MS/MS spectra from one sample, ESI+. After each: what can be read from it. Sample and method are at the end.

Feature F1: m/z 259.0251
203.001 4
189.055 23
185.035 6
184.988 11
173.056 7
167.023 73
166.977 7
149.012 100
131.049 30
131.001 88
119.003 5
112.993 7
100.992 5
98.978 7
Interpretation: Likely metal adduct ion. (p = 0.82). Observed at 5.4 min.

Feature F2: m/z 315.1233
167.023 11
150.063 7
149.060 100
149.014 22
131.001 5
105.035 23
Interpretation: Tentatively Diethylene glycol dibenzoate, O=C(OCCOCCOC(=O)c1ccccc1)c1ccccc1 (C18H18O5, [M+H]+). (p = 0.58). Observed at 6.1 min.
Annotated peaks: 105.035 = C7H5O+; 149.060 = C9H9O2+
Ranked candidates for C18H18O5 [M+H]+: 0.58 Diethylene glycol dibenzoate, O=C(OCCOCCOC(=O)c1ccccc1)c1ccccc1; 0.42 not listed

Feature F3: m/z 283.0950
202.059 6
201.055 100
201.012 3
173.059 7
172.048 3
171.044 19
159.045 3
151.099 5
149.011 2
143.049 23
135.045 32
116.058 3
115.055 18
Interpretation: Small ions: 151.099 C7H11N4+, 115.055 C9H7+. Observed at 6.1 min.

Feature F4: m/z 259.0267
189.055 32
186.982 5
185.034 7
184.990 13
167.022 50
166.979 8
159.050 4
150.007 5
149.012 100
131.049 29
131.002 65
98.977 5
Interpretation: Likely metal adduct ion. (p = 0.82). Observed at 6.6 min.

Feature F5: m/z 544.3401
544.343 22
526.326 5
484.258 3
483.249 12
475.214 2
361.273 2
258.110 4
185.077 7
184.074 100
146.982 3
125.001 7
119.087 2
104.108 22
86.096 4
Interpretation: Likely the lipid LPC 20:4 (C28H50NO7P, [M+H]+). This ion alone may not settle the call. (p = 0.82). Observed at 6.8 min.
Annotated peaks: 86.096 = C5H12N+; 104.108 = C5H14NO+; 125.001 = C2H6O4P+; 184.074 = C5H15NO4P+; 544.343 = C28H51NO7P+ precursor

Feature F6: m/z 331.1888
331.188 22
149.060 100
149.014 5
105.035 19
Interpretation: C18H28NaO4+; most likely C18H28O4 as [M+Na]+. No structure assigned. This ion alone may not settle the call. (p = 0.72). Observed at 6.9 min.
Annotated peaks: 149.060 = C9H9O2+; 331.188 = C18H28NaO4+ precursor

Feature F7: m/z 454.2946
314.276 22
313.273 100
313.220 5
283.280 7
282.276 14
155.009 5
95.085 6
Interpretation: The ion is C21H45NO7P+. This scan alone may not settle the call. Observed at 7.0 min.

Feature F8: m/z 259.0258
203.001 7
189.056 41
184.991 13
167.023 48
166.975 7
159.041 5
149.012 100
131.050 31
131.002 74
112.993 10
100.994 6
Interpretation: Likely metal adduct ion. (p = 0.82). Observed at 7.1 min.

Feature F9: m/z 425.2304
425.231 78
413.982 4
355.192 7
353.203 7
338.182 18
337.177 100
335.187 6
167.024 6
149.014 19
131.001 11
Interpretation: Ion formula probably C24H34NaO5+. This ion alone may not settle the call. Observed at 7.2 min.

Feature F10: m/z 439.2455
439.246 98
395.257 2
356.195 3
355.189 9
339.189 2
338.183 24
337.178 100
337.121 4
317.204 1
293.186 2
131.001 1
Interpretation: C25H36NaO5+; most likely C25H36O5 as [M+Na]+. No structure assigned. Observed at 7.5 min.

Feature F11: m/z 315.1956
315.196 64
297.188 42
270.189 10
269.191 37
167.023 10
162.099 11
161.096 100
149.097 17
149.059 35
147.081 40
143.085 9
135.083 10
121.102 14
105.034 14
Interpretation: The ion is C20H27O3+. This scan alone may not settle the call. (p = 0.98). Observed at 7.5 min.
Annotated peaks: 105.034 = C7H5O+; 121.102 = C9H13+; 147.081 = C10H11O+; 149.059 = C9H9O2+; 149.097 = C10H13O+; 161.096 = C11H13O+; 269.191 = C19H25O+ (CH2O2 lost); 315.196 = C20H27O3+ precursor

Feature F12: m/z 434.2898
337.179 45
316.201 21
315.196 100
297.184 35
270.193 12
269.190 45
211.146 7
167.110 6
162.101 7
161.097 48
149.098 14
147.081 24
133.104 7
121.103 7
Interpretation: Ion formula probably C25H40NO5+. This ion alone may not settle the call. Observed at 7.5 min.

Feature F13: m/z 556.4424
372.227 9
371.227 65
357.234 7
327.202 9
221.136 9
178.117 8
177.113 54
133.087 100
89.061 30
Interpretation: [M+NH4]+ of C28H58O9; probably Octaethylene glycol monododecyl ether, CCCCCCCCCCCCOCCOCCOCCOCCOCCOCCOCCOCCO or a near isomer. Class: Organooxygen compounds. (p = 0.74). Observed at 7.8 min.
Annotated peaks: 89.061 = C4H9O2+; 133.087 = C6H13O3+; 177.113 = C8H17O4+; 327.202 = C14H31O8+
Ranked candidates for C28H58O9 [M+NH4]+: 0.74 Octaethylene glycol monododecyl ether, CCCCCCCCCCCCOCCOCCOCCOCCOCCOCCOCCOCCO; 0.26 not listed

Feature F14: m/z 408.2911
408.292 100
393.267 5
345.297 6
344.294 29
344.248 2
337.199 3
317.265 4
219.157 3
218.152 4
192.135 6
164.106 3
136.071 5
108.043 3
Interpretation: C22H43NNaO2S+; most likely C22H43NO2S as [M+Na]+. No structure assigned. This ion alone may not settle the call. (p = 0.76). Observed at 8.0 min.
Annotated peaks: 108.043 = C4H7NNaO+; 164.106 = C8H15NNaO+; 218.152 = C12H21NNaO+; 344.294 = C21H39NNaO+ (CH4OS lost); 408.292 = C22H43NNaO2S+ precursor

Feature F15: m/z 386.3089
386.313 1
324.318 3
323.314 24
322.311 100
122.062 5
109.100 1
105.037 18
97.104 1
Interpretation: C22H44NO2S+; most likely C22H43NO2S as [M+H]+. No structure assigned. (p = 0.82). Observed at 8.0 min.
Annotated peaks: 105.037 = C4H9OS+; 322.311 = C21H40NO+ (CH4OS lost); 386.313 = C22H44NO2S+ precursor
Ranked candidates for C22H43NO2S [M+H]+: 0.19 CCCCCCCCC=CCCCCCCCC(=O)NCCCS(C)=O (in silico); 0.81 not listed

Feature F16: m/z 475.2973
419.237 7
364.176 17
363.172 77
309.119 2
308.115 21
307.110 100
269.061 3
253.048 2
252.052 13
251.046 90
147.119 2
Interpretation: C28H44O4P+; most likely C28H43O4P as [M+H]+. No structure assigned. Observed at 8.3 min.

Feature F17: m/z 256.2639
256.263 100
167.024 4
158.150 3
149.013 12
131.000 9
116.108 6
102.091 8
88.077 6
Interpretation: The ion is C16H34NO+. This scan alone may not settle the call. Observed at 8.3 min.

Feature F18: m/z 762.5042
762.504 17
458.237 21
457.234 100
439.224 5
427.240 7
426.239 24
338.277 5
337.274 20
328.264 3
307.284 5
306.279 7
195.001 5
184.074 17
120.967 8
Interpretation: C41H74NNaO8P+; most likely C41H74NO8P as [M+Na]+. No structure assigned. Class: Glycerophospholipids. (p = 0.93). Observed at 8.7 min.
Annotated peaks: 426.239 = C20H38NNaO5P+; 439.224 = C21H37NaO6P+; 457.234 = C21H39NaO7P+; 762.504 = C41H74NNaO8P+ precursor
Ranked candidates for C41H74NO8P [M+Na]+: 0.30 LNAPE 18:2/N-18:2, CCCCCC=CCC=CCCCCCCCC(=O)NCCOP(=O)(O)OCC(O)COC(=O)CCCCCCCC=CCC=CCCCCC; 0.70 not listed

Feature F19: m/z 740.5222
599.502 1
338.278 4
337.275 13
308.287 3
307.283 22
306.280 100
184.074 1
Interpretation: [M+H]+ of C41H74NO8P; probably LNAPE 18:2/N-18:2, CCCCCC=CCC=CCCCCCCCC(=O)NCCOP(=O)(O)OCC(O)COC(=O)CCCCCCCC=CCC=CCCCCC or a near isomer. Class: Glycerophospholipids. (p = 0.74). Observed at 8.8 min.
Annotated peaks: 306.280 = C20H36NO+; 337.275 = C21H37O3+
Ranked candidates for C41H74NO8P [M+H]+: 0.74 LNAPE 18:2/N-18:2, CCCCCC=CCC=CCCCCCCCC(=O)NCCOP(=O)(O)OCC(O)COC(=O)CCCCCCCC=CCC=CCCCCC; 0.26 not listed

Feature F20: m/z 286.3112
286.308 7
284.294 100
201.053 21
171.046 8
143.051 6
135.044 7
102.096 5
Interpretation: The ion is C18H40NO+. This scan alone may not settle the call. Observed at 8.8 min.

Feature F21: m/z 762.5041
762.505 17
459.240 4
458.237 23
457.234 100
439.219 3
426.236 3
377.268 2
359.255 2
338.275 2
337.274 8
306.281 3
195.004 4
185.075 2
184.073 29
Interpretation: C41H74NNaO8P+; most likely C41H74NO8P as [M+Na]+. No structure assigned. (p = 0.93). Observed at 9.3 min.
Annotated peaks: 457.234 = C21H39NaO7P+; 762.505 = C41H74NNaO8P+ precursor
Ranked candidates for C41H74NO8P [M+Na]+: 0.30 LNAPE 18:2/N-18:2, CCCCCC=CCC=CCCCCCCCC(=O)NCCOP(=O)(O)OCC(O)COC(=O)CCCCCCCC=CCC=CCCCCC; 0.70 not listed

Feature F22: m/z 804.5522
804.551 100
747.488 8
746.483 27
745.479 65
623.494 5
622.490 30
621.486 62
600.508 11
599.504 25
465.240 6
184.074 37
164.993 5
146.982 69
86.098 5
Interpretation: Tentatively the lipid PC 36:4 (C44H80NO8P, [M+Na]+). (p = 0.61). Observed at 9.3 min.
Annotated peaks: 146.982 = C2H5NaO4P+; 164.993 = C2H7NaO5P+; 465.240 = C23H39NaO6P+; 599.504 = C37H68NaO4+; 745.479 = C41H71NaO8P+ (C3H9N lost); 804.551 = C44H80NNaO8P+ precursor

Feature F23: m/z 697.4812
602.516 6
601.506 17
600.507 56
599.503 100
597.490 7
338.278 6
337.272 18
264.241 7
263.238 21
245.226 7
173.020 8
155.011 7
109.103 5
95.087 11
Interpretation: The ion is C39H70O8P+. Observed at 9.5 min.

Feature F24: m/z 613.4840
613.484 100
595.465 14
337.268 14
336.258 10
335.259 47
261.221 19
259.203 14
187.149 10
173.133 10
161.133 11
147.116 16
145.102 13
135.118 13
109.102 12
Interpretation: C39H65O5+; most likely C39H64O5 as [M+H]+. No structure assigned. Observed at 9.6 min.

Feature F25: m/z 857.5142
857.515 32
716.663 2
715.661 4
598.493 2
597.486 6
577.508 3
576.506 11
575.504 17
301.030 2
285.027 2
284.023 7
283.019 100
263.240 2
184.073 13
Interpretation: The ion is C43H79NaO13P+. Observed at 9.8 min.

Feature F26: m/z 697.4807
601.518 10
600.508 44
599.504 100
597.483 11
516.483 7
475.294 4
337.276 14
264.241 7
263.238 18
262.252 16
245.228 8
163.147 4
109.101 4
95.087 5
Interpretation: C39H70O8P+; most likely C39H69O8P as [M+H]+. No structure assigned. (p = 0.92). Observed at 10.0 min.
Annotated peaks: 245.228 = C18H29+; 263.238 = C18H31O+; 599.504 = C39H67O4+ (H3PO4 lost)

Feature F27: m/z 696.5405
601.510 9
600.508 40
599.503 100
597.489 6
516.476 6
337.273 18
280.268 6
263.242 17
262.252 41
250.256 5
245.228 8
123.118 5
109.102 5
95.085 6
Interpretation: The ion is C40H74NO8+. This scan alone may not settle the call. Observed at 10.0 min.

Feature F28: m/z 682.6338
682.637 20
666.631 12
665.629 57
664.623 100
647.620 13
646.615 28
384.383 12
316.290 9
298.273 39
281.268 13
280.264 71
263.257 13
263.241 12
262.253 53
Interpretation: Ion formula probably C42H84NO5+. This scan alone may not settle the call. Observed at 10.1 min.

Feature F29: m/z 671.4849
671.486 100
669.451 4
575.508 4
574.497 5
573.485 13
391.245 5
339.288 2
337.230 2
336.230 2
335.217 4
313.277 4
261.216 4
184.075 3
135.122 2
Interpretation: Ion formula probably C39H68NaO7+. This scan alone may not settle the call. Observed at 10.1 min.

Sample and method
Source given for the study: food metagenome
Instrument: maXis
Material: food
Extract: ethanol-water
Method: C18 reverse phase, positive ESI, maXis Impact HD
Title: GFOP - Food - Plate1-26;28
MassIVE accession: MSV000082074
